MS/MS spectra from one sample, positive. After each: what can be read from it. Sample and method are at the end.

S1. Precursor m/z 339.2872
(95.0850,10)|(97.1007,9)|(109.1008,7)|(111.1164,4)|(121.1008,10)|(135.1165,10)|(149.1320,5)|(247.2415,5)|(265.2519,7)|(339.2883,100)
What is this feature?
Likely formula C21H40O4 ([M+H-H2O]+, ion C21H39O3+). Estimated probability 0.84. RT = 23.2 min.
Annotated peaks: 339.2883 precursor; 265.2519 C18H33O+; 247.2415 C18H31+; 149.1320 C11H17+; 135.1165 C10H15+; 121.1008 C9H13+; 111.1164 C8H15+; 109.1008 C8H13+; 97.1007 C7H13+; 95.0850 C7H11+

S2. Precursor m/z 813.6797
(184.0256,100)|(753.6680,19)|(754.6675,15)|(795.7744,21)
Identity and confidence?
Best ion formula, uncertain: C47H94N2O6P+. This scan alone may not settle the call. RT = 23.4 min

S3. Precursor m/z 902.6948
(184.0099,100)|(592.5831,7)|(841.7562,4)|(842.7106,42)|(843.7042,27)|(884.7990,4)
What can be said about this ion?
Best ion formula, uncertain: C54H97NO7P+. This scan alone may not settle the call. RT = 23.5 min

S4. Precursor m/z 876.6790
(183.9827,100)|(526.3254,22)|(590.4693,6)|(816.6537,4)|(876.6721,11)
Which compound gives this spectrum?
Best ion formula, uncertain: C52H95NO7P+. This scan alone may not settle the call. Some main peaks are unassigned, so the spectrum may be mixed. RT = 23.5 min

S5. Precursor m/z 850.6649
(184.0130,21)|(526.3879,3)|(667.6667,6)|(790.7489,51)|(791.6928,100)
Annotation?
Composition C50H93NO7P+; not identified further. This scan alone may not settle the call. RT = 23.7 min

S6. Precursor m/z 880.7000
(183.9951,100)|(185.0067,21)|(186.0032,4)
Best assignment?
A weak lead: PC 44:3, C52H98NO8P, [M+H-H2O]+. What was isolated is the M+2 isotope of that ion. Estimated probability 0.52. RT = 23.7 min

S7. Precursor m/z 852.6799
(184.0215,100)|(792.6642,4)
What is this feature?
Best ion formula, uncertain: C50H95NO7P+. This scan alone may not settle the call. Some main peaks are unassigned, so the spectrum may be mixed. RT = 23.7 min

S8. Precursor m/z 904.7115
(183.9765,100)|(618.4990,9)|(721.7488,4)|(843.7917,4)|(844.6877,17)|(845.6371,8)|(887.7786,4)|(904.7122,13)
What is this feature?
Best ion formula, uncertain: C54H99NO7P+. This scan alone may not settle the call. Estimated probability 0.71. RT = 23.8 min.
Annotated peaks: 904.7122 precursor; 845.6371 C51H90O7P+; 618.4990 C38H69NO3P+

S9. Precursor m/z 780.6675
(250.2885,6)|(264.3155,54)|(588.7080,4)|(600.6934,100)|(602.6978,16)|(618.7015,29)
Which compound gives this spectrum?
Composition C47H90NO7+; not identified further. This scan alone may not settle the call. Some main peaks are unassigned, so the spectrum may be mixed. RT = 23.8 min

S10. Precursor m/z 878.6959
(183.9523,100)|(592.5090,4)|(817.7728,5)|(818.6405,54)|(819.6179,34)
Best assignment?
Best ion formula, uncertain: C52H97NO7P+. This scan alone may not settle the call. RT = 23.9 min

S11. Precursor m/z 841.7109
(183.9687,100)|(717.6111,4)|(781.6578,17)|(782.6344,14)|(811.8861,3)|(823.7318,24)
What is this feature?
Composition C49H98N2O6P+; not identified further. This scan alone may not settle the call. RT = 23.9 min

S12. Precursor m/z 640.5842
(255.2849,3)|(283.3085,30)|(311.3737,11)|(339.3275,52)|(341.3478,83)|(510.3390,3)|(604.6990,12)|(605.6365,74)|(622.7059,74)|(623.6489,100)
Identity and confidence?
Best ion formula, uncertain: C39H78NO5+. Some main peaks are unassigned, so the spectrum may be mixed. RT = 24.1 min

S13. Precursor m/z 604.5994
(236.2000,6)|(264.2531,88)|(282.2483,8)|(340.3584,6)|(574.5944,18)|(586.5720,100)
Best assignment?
Composition C40H78NO2+; not identified further. This scan alone may not settle the call. RT = 24.3 min

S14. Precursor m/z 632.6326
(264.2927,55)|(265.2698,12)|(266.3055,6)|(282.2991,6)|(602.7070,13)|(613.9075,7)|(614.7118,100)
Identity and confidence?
Composition C42H82NO2+; not identified further. This scan alone may not settle the call. Some main peaks are unassigned, so the spectrum may be mixed. RT = 24.3 min

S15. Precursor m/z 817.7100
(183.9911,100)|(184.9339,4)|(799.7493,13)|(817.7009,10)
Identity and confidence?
Best ion formula, uncertain: C47H98N2O6P+. This scan alone may not settle the call. RT = 24.4 min

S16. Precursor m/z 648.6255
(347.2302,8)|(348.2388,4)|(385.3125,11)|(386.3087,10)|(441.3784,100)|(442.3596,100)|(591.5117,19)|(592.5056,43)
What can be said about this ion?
Composition C42H82NO3+; not identified further. This scan alone may not settle the call. RT = 24.4 min

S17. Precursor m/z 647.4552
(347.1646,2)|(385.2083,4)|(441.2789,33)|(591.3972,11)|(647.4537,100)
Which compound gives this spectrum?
Composition C42H64O3P+; not identified further. This scan alone may not settle the call. RT = 24.5 min

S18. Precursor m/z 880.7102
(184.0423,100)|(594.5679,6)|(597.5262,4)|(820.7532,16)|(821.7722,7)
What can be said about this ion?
Composition C52H99NO7P+; not identified further. This scan alone may not settle the call. Estimated probability 0.97. RT = 24.6 min

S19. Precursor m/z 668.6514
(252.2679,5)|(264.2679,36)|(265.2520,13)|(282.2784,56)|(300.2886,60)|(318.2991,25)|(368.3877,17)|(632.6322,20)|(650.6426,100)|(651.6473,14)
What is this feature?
Probably Cer 42:0;O3, C42H85NO4, as [M+H]+. Estimated probability 0.71. RT = 24.6 min.
Annotated peaks: 650.6426 C42H84NO3+; 632.6322 C42H82NO2+; 368.3877 C24H50NO+; 318.2991 C18H40NO3+; 300.2886 C18H38NO2+; 282.2784 C18H36NO+; 265.2520 C18H33O+; 264.2679 C18H34N+; 252.2679 C17H34N+

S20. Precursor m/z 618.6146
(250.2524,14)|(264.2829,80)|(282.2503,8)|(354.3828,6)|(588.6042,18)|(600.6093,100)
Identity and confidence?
Best ion formula, uncertain: C41H80NO2+. RT = 24.7 min

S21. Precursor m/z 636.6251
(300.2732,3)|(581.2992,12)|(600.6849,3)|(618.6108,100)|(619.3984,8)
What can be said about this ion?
Best ion formula, uncertain: C41H82NO3+. RT = 24.7 min

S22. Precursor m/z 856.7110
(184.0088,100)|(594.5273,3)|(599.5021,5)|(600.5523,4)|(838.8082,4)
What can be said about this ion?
Best ion formula, uncertain: C50H99NO7P+. This scan alone may not settle the call. RT = 24.8 min

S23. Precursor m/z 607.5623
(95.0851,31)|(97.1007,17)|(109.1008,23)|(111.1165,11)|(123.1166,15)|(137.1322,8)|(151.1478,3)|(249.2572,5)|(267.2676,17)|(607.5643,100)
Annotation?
Composition C39H75O4+; not identified further. Class: Glycerolipids. Estimated probability 1.00. RT = 24.9 min.
Annotated peaks: 607.5643 precursor; 267.2676 C18H35O+; 249.2572 C18H33+; 151.1478 C11H19+; 137.1322 C10H17+; 123.1166 C9H15+; 111.1165 C8H15+; 109.1008 C8H13+; 97.1007 C7H13+; 95.0851 C7H11+

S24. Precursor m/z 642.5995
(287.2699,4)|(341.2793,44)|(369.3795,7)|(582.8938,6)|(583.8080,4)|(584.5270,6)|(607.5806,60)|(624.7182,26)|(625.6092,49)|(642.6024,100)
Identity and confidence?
Best ion formula, uncertain: C39H80NO5+. This scan alone may not settle the call. Some main peaks are unassigned, so the spectrum may be mixed. RT = 24.9 min

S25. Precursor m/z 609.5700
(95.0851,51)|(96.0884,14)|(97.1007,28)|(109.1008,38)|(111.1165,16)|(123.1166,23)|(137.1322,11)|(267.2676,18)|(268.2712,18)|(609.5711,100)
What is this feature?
Fragments with one fitting formula: 137.1322 C10H17+, 123.1166 C9H15+, 111.1165 C8H15+, 109.1008 C8H13+, 97.1007 C7H13+, 95.0851 C7H11+. RT = 24.9 min

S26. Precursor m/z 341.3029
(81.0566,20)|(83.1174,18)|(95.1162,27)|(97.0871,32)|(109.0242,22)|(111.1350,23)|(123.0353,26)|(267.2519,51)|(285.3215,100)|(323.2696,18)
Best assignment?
Best ion formula, uncertain: C21H41O3+. This scan alone may not settle the call. Some main peaks are unassigned, so the spectrum may be mixed. RT = 24.9 min

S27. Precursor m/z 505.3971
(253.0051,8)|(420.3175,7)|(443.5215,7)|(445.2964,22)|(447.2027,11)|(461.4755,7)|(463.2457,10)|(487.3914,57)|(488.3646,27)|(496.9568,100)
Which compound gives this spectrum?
Best ion formula, uncertain: C30H53N2O4+. This scan alone may not settle the call. RT = 25.0 min

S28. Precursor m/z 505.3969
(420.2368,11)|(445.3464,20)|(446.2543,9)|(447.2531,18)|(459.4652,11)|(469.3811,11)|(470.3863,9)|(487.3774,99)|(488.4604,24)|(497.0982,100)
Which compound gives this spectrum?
Best ion formula, uncertain: C30H53N2O4+. This scan alone may not settle the call. RT = 25.3 min

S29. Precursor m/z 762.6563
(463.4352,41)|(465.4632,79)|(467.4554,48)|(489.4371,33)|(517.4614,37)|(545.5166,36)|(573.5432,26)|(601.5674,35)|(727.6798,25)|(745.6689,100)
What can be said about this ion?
Composition C47H88NO6+; not identified further. This scan alone may not settle the call. RT = 25.3 min

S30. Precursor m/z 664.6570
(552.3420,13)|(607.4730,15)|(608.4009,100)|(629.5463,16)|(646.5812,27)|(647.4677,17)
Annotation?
Composition C43H86NO3+; not identified further. This scan alone may not settle the call. Some main peaks are unassigned, so the spectrum may be mixed. RT = 25.4 min

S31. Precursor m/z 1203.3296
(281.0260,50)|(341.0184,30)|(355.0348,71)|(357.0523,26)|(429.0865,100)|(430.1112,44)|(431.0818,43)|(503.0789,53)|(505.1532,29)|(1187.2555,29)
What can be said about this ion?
Reads as siloxane background ion. This scan alone may not settle the call. Estimated probability 0.93. RT = 25.7 min

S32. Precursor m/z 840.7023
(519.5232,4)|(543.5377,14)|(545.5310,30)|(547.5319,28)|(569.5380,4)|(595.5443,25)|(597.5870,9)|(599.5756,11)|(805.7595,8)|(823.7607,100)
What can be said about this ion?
Best ion formula, uncertain: C53H94NO6+. This scan alone may not settle the call. RT = 25.7 min

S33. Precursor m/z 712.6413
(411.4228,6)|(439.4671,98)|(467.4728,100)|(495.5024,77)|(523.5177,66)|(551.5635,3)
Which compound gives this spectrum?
Best ion formula, uncertain: C43H86NO6+. This scan alone may not settle the call. RT = 25.8 min

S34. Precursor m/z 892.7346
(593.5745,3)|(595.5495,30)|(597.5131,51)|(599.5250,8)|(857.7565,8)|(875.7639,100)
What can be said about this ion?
Best ion formula, uncertain: C57H98NO6+. Some main peaks are unassigned, so the spectrum may be mixed. RT = 25.8 min

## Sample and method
Organism or sample type: Homo sapiens
Acquired on: LTQ Velos ETD
Study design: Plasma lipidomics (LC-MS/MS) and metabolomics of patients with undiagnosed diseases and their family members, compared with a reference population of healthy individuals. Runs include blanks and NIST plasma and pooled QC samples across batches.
Sample: clinical group: undiagnosed disease network participant (proband or relative); method: LC-MS/MS lipidomics, positive mode; material: blood plasma
Study: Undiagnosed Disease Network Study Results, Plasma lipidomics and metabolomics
